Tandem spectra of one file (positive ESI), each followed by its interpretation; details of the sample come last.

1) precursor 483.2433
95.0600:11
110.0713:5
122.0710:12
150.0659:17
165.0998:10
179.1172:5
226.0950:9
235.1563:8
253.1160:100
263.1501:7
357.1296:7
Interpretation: Ion formula C20H36N4NaO8+; adduct and structure open. A better scan would help confirm this. Estimated probability 0.94. tR 1.8 min.
Peaks: 95.0600 = C5H7N2+; 110.0713 = C5H8N3+; 122.0710 = C6H8N3+; 150.0659 = C7H8N3O+; 165.0998 = C7H14N2NaO+; 179.1172 = C10H15N2O+; 253.1160 = C10H18N2NaO4+; 263.1501 = C13H19N4O2+

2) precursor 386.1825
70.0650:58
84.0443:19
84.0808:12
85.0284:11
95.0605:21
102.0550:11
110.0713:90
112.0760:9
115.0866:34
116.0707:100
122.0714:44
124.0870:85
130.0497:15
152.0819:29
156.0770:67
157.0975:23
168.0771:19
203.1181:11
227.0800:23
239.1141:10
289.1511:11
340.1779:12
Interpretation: C19H24N5O4+; most likely C19H23N5O4 as [M+H]+. No structure assigned. Estimated probability 0.79. tR 1.9 min.
Peaks: 70.0650 = C4H8N+; 84.0443 = C4H6NO+; 84.0808 = C5H10N+; 85.0284 = C4H5O2+; 95.0605 = C5H7N2+; 102.0550 = C4H8NO2+; 110.0713 = C5H8N3+; 115.0866 = C5H11N2O+; 116.0707 = C5H10NO2+; 122.0714 = C6H8N3+; 124.0870 = C6H10N3+; 130.0497 = C5H8NO3+; 152.0819 = C7H10N3O+; 156.0770 = C6H10N3O2+; 157.0975 = C7H13N2O2+; 168.0771 = C7H10N3O2+; 203.1181 = C12H15N2O+; 227.0800 = C11H9N5O+•; 239.1141 = C10H15N4O3+; 340.1779 = C18H22N5O2+ (loss of CH2O2)

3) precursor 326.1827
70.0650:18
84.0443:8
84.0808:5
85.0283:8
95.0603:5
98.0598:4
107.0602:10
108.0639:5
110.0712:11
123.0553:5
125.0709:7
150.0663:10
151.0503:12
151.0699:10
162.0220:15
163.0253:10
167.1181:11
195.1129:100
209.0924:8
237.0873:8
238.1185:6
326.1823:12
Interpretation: Tentative composition C14H24N5O4+. Estimated probability 0.60. tR 1.9 min.
Peaks: 70.0650 = C4H8N+; 84.0443 = C4H6NO+; 84.0808 = C5H10N+; 85.0283 = C4H5O2+; 95.0603 = C5H7N2+; 98.0598 = C5H8NO+; 107.0602 = C6H7N2+; 110.0712 = C5H8N3+; 123.0553 = C6H7N2O+; 125.0709 = C6H9N2O+; 150.0663 = C7H8N3O+; 151.0503 = C7H7N2O2+; 167.1181 = C9H15N2O+; 195.1129 = C10H15N2O2+; 209.0924 = C10H13N2O3+; 237.0873 = C11H13N2O4+ (loss of C3H11N3); 238.1185 = C11H16N3O3+ (loss of C3H8N2O); 326.1823 = precursor

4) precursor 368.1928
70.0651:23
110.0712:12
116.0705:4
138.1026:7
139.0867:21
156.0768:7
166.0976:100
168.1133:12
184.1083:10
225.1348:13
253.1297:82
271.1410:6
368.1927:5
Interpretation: Tentative composition C16H26N5O5+. Estimated probability 0.51. tR 1.9 min.
Peaks: 70.0651 = C4H8N+; 110.0712 = C5H8N3+; 116.0705 = C5H10NO2+; 138.1026 = C7H12N3+; 139.0867 = C7H11N2O+; 156.0768 = C6H10N3O2+; 166.0976 = C8H12N3O+; 168.1133 = C8H14N3O+; 184.1083 = C8H14N3O2+; 225.1348 = C10H17N4O2+; 253.1297 = C11H17N4O3+; 368.1927 = precursor

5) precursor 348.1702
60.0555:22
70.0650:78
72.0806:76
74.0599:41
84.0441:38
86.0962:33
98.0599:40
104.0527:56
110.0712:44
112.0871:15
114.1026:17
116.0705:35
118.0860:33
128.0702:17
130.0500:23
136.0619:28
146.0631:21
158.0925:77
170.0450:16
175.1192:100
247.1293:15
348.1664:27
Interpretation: Tentative composition C13H26N5O4S+. Estimated probability 0.68. tR 1.9 min.
Peaks: 70.0650 = C4H8N+; 72.0806 = C4H10N+; 74.0599 = C3H8NO+; 84.0441 = C4H6NO+; 86.0962 = C5H12N+; 98.0599 = C5H8NO+; 104.0527 = C4H10NS+; 110.0712 = C5H8N3+; 112.0871 = C5H10N3+; 114.1026 = C5H12N3+; 116.0705 = C5H10NO2+; 118.0860 = C5H12NO2+; 128.0702 = C6H10NO2+; 130.0500 = C5H8NO3+; 136.0619 = C5H6N5+; 146.0631 = C6H12NOS+; 158.0925 = C6H12N3O2+; 170.0450 = C7H8NO4+; 175.1192 = C6H15N4O2+; 348.1664 = precursor

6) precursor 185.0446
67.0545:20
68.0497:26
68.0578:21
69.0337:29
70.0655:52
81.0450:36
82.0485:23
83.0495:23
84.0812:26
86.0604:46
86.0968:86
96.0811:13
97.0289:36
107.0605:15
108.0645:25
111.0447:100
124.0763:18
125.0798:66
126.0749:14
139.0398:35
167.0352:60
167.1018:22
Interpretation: Neutral losses: CH2O2 to 139.0398, C2H2O3 to 111.0447. Low-mass fragments fit 107.0605 C6H7N2+, 97.0289 C5H5O2+, 83.0495 C5H7O+, 81.0450 C4H5N2+, 69.0337 C4H5O+, 67.0545 C5H7+. tR 1.9 min.

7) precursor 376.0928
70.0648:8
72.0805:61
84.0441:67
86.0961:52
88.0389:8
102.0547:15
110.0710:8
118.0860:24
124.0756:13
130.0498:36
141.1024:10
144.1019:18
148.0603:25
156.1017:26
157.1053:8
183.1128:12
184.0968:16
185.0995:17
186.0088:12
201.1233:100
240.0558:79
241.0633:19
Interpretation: Low-mass fragments fit 156.1017 C8H14NO2+, 148.0603 C5H10NO4+, 144.1019 C7H14NO2+, 141.1024 C7H13N2O+, 130.0498 C5H8NO3+, 124.0756 C7H10NO+, 118.0860 C5H12NO2+, 110.0710 C5H8N3+, 102.0547 C4H8NO2+, 88.0389 C3H6NO2+, 86.0961 C5H12N+, 84.0441 C4H6NO+, 72.0805 C4H10N+, 70.0648 C4H8N+. Candidate ion formulas, none certain: C12H18N5O7S+ 0.22. tR 1.8 min.

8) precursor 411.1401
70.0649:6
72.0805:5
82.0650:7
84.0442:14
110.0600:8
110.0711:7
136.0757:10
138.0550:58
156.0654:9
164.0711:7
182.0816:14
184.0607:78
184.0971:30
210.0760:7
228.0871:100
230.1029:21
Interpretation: Candidate ion formulas, none certain: C18H23N2O9+ 0.78. The first would be C18H22N2O9 as [M+H]+. If C18H23N2O9+: main product ions: 230.1029 C10H16NO5+, 228.0871 C10H14NO5+, 210.0760 C10H12NO4+, 184.0971 C9H14NO3+, 184.0607 C8H10NO4+, 182.0816 C9H12NO3+, 164.0711 C9H10NO2+, 156.0654 C7H10NO3+, 138.0550 C7H8NO2+, 136.0757 C8H10NO+, 110.0600 C6H8NO+, 84.0442 C4H6NO+, 82.0650 C5H8N+, 72.0805 C4H10N+, 70.0649 C4H8N+. tR 1.9 min.

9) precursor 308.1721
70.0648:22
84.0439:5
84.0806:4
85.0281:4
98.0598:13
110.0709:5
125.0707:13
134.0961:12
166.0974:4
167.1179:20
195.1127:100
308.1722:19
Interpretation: Tentative composition C14H22N5O3+. Estimated probability 0.57. tR 1.8 min.
Peaks: 70.0648 = C4H8N+; 84.0439 = C4H6NO+; 84.0806 = C5H10N+; 85.0281 = C4H5O2+; 98.0598 = C5H8NO+; 110.0709 = C5H8N3+; 125.0707 = C6H9N2O+; 134.0961 = C9H12N+; 166.0974 = C8H12N3O+; 167.1179 = C9H15N2O+; 195.1127 = C10H15N2O2+; 308.1722 = precursor

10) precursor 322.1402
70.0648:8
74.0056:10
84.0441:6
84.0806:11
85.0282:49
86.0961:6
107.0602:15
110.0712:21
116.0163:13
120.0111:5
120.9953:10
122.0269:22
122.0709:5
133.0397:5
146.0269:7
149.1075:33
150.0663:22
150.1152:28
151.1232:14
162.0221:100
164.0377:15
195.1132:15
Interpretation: Low-mass fragments fit 151.1232 C9H15N2+, 149.1075 C9H13N2+, 110.0712 C5H8N3+, 107.0602 C6H7N2+, 86.0961 C5H12N+, 85.0282 C4H5O2+, 84.0806 C5H10N+, 84.0441 C4H6NO+, 70.0648 C4H8N+. tR 1.8 min.

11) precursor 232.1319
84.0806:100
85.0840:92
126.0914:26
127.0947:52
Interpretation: Low-mass fragments fit 126.0914 C7H12NO+, 84.0806 C5H10N+. tR 1.7 min.

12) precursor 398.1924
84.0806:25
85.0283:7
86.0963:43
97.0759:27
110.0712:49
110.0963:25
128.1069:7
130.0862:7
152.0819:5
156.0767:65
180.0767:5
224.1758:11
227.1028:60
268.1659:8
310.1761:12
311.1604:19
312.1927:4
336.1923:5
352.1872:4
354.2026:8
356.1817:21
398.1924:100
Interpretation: Tentative composition C18H28N3O7+. A better scan would help confirm this. Estimated probability 0.86. tR 1.9 min.
Peaks: 84.0806 = C5H10N+; 85.0283 = C4H5O2+; 86.0963 = C5H12N+; 97.0759 = C5H9N2+; 110.0712 = C5H8N3+; 110.0963 = C7H12N+; 128.1069 = C7H14NO+; 130.0862 = C6H12NO2+; 152.0819 = C7H10N3O+; 156.0767 = C6H10N3O2+; 180.0767 = C8H10N3O2+; 224.1758 = C12H22N3O+; 227.1028 = C10H15N2O4+; 268.1659 = C13H22N3O3+; 310.1761 = C15H24N3O4+ (loss of C3H4O3); 311.1604 = C15H23N2O5+ (loss of C3H5NO2); 336.1923 = C17H26N3O4+ (loss of CH2O3); 352.1872 = C17H26N3O5+ (loss of CH2O2); 354.2026 = C17H28N3O5+ (loss of CO2); 356.1817 = C16H26N3O6+ (loss of C2H2O); 398.1924 = precursor

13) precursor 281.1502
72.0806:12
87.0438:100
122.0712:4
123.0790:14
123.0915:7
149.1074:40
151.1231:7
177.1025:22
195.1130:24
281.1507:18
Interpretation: Tentatively Val-Tyr, CC(C)C(N)C(=O)NC(Cc1ccc(O)cc1)C(=O)O or a related isomer (C14H20N2O4, [M+H]+). Likely class: Carboxylic acids and derivatives. A better scan would help confirm this. Estimated probability 0.50. tR 1.8 min.
Peaks: 72.0806 = C4H10N+; 87.0438 = C4H7O2+; 123.0915 = C7H11N2+; 149.1074 = C9H13N2+; 151.1231 = C9H15N2+; 177.1025 = C10H13N2O+; 195.1130 = C10H15N2O2+ (loss of C4H6O2); 281.1507 = precursor
Candidates for C14H20N2O4 [M+H]+, with the chance of each: 0.50 Val-Tyr, CC(C)C(N)C(=O)NC(Cc1ccc(O)cc1)C(=O)O; 0.03 CCCC(N)C(=O)NC(Cc1ccc(O)cc1)C(=O)O; 0.47 something else

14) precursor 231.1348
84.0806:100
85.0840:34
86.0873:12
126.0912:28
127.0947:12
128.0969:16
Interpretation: Likely N,N'-Diacetyl-lysine, CC(=O)NCCCCC(NC(C)=O)C(=O)O (C10H18N2O4, [M+H]+). Estimated probability 0.75. tR 1.7 min.
Peaks: 84.0806 = C5H10N+; 126.0912 = C7H12NO+
Candidates for C10H18N2O4 [M+H]+, with the chance of each: 0.75 N,N'-Diacetyl-lysine, CC(=O)NCCCCC(NC(C)=O)C(=O)O; 0.25 something else

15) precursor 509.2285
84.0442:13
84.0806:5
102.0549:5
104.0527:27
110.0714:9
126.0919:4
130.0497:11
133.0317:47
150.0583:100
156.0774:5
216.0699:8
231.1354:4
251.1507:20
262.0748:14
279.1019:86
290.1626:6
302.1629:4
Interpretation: Low-mass fragments fit 130.0497 C5H8NO3+, 110.0714 C5H8N3+, 84.0806 C5H10N+, 84.0442 C4H6NO+. tR 1.7 min.

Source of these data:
Species: Amycolatopsis japonicum
Acquired on: Orbitrap ID-X
Preparation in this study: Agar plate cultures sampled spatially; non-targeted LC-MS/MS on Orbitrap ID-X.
Sample: genotype: EDDS gene deletion mutant; setting: agar plate
Study: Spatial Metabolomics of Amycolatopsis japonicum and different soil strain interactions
